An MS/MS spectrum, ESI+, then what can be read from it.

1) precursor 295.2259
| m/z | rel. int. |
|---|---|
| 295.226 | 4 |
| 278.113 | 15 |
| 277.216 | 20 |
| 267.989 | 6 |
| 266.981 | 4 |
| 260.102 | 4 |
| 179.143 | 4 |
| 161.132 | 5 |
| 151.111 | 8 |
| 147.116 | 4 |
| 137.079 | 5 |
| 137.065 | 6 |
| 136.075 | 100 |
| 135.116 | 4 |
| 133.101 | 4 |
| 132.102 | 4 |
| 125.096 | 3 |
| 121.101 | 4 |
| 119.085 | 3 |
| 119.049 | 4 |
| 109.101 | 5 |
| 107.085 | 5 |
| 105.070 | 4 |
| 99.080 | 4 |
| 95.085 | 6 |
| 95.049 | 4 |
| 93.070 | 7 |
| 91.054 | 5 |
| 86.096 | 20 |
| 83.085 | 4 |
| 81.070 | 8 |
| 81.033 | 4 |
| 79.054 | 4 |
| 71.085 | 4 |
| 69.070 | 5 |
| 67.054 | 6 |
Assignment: Mass differences fit H2O to 277.216. Low-mass fragments fit 151.111 C10H15O+, 109.101 C8H13+, 107.085 C8H11+, 95.085 C7H11+, 93.070 C7H9+, 86.096 C5H12N+, 81.070 C6H9+, 67.054 C5H7+. Possible markers: 86.096 (leucine or isoleucine immonium). Retention 1.4 min.

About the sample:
Species: Alternaria
Mass spectrometer: Q Exactive
Extract: ethyl acetate
Time: 3 weeks
Material: fungal culture extract
Method: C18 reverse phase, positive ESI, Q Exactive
Project: Chemical and Genetic Fungal Diversity
Repository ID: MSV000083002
